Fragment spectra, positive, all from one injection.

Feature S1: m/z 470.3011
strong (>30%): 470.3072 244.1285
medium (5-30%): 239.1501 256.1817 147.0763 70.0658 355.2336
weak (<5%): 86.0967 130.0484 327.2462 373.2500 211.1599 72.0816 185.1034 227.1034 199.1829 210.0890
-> Small ions: 147.0763 C5H11N2O3+, 86.0967 C5H12N+, 72.0816 C4H10N+, 70.0658 C4H8N+. Observed at 212 s.

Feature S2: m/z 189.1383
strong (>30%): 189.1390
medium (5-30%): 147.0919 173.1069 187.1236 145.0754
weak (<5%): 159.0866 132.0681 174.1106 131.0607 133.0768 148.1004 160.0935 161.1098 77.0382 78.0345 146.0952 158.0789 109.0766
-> C12H17N2+; most likely C12H16N2 as [M+H]+. No structure assigned. Observed at 196 s.
Peak assignments: 77.0382 C6H5+ | 78.0345 C5H4N+ | 109.0766 C6H9N2+ (loss of C6H8) | 131.0607 C8H7N2+ (loss of C4H10) | 132.0681 C8H8N2+• | 133.0768 C8H9N2+ (loss of C4H8) | 145.0754 C9H9N2+ (loss of C3H8) | 147.0919 C9H11N2+ (loss of C3H6) | 148.1004 C9H12N2+• | 173.1069 C11H13N2+ (loss of CH4) | 189.1390 C12H17N2+ precursor

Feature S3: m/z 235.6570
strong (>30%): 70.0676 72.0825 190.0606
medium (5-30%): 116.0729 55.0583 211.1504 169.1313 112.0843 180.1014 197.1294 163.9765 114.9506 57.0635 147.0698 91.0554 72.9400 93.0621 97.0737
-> Unknown. Observed at 213 s.

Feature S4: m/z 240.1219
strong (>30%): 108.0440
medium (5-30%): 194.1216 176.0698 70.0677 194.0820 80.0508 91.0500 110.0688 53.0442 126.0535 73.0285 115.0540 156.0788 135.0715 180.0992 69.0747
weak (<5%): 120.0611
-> Precursor loses C2H6O to 194.0820. Small ions: 73.0285 C3H5O2+. Tentative formulas, best first: C12H18NO4+, score 0.47. Observed at 207 s.

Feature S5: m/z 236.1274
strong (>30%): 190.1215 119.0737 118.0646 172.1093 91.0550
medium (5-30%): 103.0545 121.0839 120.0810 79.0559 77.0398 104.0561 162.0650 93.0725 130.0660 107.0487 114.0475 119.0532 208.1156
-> C13H18NO3+; most likely C13H17NO3 as [M+H]+. No structure assigned. This scan alone may not settle the call. Observed at 194 s.
Peak assignments: 77.0398 C6H5+ | 91.0550 C7H7+ | 103.0545 C8H7+ | 107.0487 C7H7O+ | 118.0646 C8H8N+ | 119.0737 C8H9N+• | 120.0810 C8H10N+ | 130.0660 C9H8N+

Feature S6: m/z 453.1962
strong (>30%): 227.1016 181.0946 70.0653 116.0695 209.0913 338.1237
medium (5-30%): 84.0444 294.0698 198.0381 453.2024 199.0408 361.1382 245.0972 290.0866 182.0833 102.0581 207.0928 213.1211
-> Ion formula probably C20H29N4O8+. Observed at 196 s.
Peak assignments: 70.0653 C4H8N+ | 84.0444 C4H6NO+ | 182.0833 C12H10N2+• | 207.0928 C14H11N2+ | 209.0913 C10H13N2O3+ | 213.1211 C5H17N4O5+ | 227.1016 C10H15N2O4+ | 290.0866 C11H16NO8+ | 338.1237 C16H20NO7+ | 453.2024 C20H29N4O8+ precursor

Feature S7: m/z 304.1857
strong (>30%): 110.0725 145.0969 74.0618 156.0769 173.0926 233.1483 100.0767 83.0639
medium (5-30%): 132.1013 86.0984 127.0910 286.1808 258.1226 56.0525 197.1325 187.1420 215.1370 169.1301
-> C13H26N3O5+; most likely C13H25N3O5 as [M+H]+. No structure assigned. This scan alone may not settle the call. Observed at 189 s.
Peak assignments: 100.0767 C5H10NO+ | 132.1013 C6H14NO2+ | 145.0969 C6H13N2O2+ | 156.0769 C6H10N3O2+ | 173.0926 C7H13N2O3+ | 258.1226 C11H18N2O5+•
Structure candidates for C13H25N3O5 [M+H]+, most likely first: 0.39 Val-Ser-Val, CC(C)C(N)C(=O)NC(CO)C(=O)NC(C(=O)O)C(C)C | 0.61 something else

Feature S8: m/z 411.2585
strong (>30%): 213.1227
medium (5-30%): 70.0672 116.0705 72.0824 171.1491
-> [M+H]+ of C20H34N4O5; probably CC(C)C(N)C(=O)NC(C(=O)N1CCCC1C(=O)N1CCCC1C(=O)O)C(C)C or a near isomer. Observed at 190 s.
Peak assignments: 116.0705 C5H10NO2+ | 171.1491 C9H19N2O+ | 213.1227 C10H17N2O3+
Structure candidates for C20H34N4O5 [M+H]+, most likely first: 0.76 CC(C)C(N)C(=O)NC(C(=O)N1CCCC1C(=O)N1CCCC1C(=O)O)C(C)C | 0.24 something else

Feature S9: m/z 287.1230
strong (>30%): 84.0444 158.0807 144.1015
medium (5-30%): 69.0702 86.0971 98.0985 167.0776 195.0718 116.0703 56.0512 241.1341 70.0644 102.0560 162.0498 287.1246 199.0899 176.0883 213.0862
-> Ion formula probably C12H19N2O6+. This scan alone may not settle the call. Observed at 202 s.
Peak assignments: 69.0702 C5H9+ | 70.0644 C4H8N+ | 84.0444 C4H6NO+ | 86.0971 C5H12N+ | 102.0560 C4H8NO2+ | 116.0703 C5H10NO2+ | 144.1015 C7H14NO2+ | 158.0807 C7H12NO3+ | 213.0862 C9H13N2O4+ (loss of C3H6O2) | 287.1246 C12H19N2O6+ precursor

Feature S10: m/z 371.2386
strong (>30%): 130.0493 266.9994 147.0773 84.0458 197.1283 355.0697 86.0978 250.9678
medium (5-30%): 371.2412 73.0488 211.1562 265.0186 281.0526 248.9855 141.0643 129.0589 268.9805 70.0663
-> Small ions: 70.0663 C4H8N+. Observed at 209 s.

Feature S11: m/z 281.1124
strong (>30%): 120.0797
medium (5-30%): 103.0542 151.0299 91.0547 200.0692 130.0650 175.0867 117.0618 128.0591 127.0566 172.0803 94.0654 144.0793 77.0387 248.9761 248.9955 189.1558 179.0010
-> Ion formula C13H17N2O5+; adduct and structure open. Observed at 192 s.
Peak assignments: 77.0387 C6H5+ | 91.0547 C7H7+ | 94.0654 C6H8N+ | 103.0542 C8H7+ | 130.0650 C9H8N+ | 175.0867 C10H11N2O+ | 200.0692 C9H12O5+•

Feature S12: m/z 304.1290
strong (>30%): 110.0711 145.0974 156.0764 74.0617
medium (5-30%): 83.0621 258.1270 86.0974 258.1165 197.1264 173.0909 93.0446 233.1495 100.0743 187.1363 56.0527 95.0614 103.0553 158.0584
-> Tentative formulas, best first: C15H18N3O4+, score 0.84. The first would be C15H17N3O4 as [M+H]+. Assuming C15H18N3O4+: assigned ions: 156.0764 C6H10N3O2+, 145.0974 C6H13N2O2+, 110.0711 C5H8N3+, 103.0553 C8H7+, 95.0614 C5H7N2+, 93.0446 C5H5N2+, 86.0974 C5H12N+. Observed at 190 s.

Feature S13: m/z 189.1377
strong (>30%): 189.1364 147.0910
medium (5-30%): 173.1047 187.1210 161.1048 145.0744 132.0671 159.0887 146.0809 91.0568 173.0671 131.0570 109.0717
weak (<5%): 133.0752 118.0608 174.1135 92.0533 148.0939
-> Precursor loses C3H6 to 147.0910, C4H8 to 133.0752. Small ions: 174.1135 C8H16NO3+. Observed at 193 s.

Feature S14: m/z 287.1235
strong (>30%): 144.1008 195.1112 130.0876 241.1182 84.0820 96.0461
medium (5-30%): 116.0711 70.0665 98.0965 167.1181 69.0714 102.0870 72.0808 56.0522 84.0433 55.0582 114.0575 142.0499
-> Ion formula C12H19N2O6+; adduct and structure open. Observed at 195 s.

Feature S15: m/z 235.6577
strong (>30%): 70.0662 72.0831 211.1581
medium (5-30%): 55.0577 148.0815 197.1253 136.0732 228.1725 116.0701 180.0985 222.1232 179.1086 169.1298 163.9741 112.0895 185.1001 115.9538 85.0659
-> No confident match or formula. Observed at 210 s.

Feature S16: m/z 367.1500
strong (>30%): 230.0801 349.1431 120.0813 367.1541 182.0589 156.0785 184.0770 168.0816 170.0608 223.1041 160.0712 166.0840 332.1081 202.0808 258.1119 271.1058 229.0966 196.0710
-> Possibly a dimer of the ion at 184.0770. Small ions: 120.0813 C8H10N+. Observed at 192 s.

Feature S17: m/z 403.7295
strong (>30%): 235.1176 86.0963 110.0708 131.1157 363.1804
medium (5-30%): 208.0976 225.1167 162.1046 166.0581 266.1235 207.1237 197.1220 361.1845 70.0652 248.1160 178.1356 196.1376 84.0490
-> Small ions: 110.0708 C5H8N3+, 86.0963 C5H12N+, 70.0652 C4H8N+. Observed at 201 s.

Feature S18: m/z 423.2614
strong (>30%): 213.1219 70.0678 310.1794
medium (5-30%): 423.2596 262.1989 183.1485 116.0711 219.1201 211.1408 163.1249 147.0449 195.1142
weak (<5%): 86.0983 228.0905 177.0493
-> C21H35N4O5+; most likely C21H34N4O5 as [M+H]+. No structure assigned. Observed at 211 s.

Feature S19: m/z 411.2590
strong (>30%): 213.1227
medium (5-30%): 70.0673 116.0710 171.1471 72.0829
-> Ion formula probably C20H35N4O5+. The call may need more than this one scan. Observed at 192 s.
Peak assignments: 116.0710 C5H10NO2+ | 213.1227 C10H17N2O3+
Structure candidates for C20H34N4O5 [M+H]+, most likely first: 0.45 CC(C)C(N)C(=O)NC(C(=O)N1CCCC1C(=O)N1CCCC1C(=O)O)C(C)C | 0.55 something else

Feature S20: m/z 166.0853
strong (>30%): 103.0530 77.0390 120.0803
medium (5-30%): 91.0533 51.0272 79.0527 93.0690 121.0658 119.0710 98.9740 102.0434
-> Ion formula C9H12NO2+; adduct and structure open. Possibly formed in the source. Observed at 189 s.
Peak assignments: 77.0390 C6H5+ (loss of C3H7NO2) | 91.0533 C7H7+ (loss of C2H5NO2) | 93.0690 C7H9+ (loss of C2H3NO2) | 120.0803 C8H10N+ (loss of CH2O2) | 121.0658 C8H9O+ (loss of CH3NO)

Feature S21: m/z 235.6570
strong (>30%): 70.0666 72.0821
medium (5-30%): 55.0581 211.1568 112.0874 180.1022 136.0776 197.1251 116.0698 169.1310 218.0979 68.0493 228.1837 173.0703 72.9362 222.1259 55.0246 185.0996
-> Not annotated. Observed at 209 s.

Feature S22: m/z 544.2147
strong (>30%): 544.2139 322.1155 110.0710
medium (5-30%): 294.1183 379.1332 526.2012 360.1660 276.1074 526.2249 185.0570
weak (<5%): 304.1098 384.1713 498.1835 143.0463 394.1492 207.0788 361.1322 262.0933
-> C24H30N7O8+; most likely C24H29N7O8 as [M+H]+. No structure assigned. Observed at 201 s.
Peak assignments: 110.0710 C5H8N3+ | 143.0463 C5H7N2O3+ | 304.1098 C18H14N3O2+ | 322.1155 C13H16N5O5+ | 379.1332 C22H15N6O+ | 544.2139 C24H30N7O8+ precursor

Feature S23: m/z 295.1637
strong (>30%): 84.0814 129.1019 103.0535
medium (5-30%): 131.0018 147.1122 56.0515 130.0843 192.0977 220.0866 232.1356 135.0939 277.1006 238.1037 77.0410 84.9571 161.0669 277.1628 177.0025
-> [M+H]+ of C15H22N2O4; probably H-Tyr-Leu-OH, CC(C)CC(NC(=O)C(N)Cc1ccc(O)cc1)C(=O)O or a near isomer. This scan alone may not settle the call. Observed at 208 s.
Peak assignments: 84.0814 C5H10N+ | 103.0535 C8H7+ | 129.1019 C6H13N2O+ | 147.1122 C6H15N2O2+
Structure candidates for C15H22N2O4 [M+H]+, most likely first: 0.33 H-Tyr-Leu-OH, CC(C)CC(NC(=O)C(N)Cc1ccc(O)cc1)C(=O)O | 0.08 H-Tyr-Ile-OH, CCC(C)C(NC(=O)C(N)Cc1ccc(O)cc1)C(=O)O | 0.59 something else

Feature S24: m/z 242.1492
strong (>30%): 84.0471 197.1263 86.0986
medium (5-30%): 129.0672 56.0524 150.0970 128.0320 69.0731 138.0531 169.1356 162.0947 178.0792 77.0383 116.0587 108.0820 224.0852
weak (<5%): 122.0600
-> Small ions: 108.0820 C7H10N+, 77.0383 C6H5+. Observed at 194 s.

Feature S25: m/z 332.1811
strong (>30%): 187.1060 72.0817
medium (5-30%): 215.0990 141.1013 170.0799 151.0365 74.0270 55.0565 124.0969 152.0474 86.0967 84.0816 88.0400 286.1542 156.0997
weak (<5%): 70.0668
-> Ion formula C14H26N3O6+; adduct and structure open. This scan alone may not settle the call. Observed at 193 s.

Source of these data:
Source given for the study: vinegar
Mass spectrometer: Agilent 5977B,  TripleTOF5600
Sample metadata: material: commercial vinegar
Title: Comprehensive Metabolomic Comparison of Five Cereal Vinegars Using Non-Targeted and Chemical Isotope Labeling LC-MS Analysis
Tags: GC-MS, LC-MS
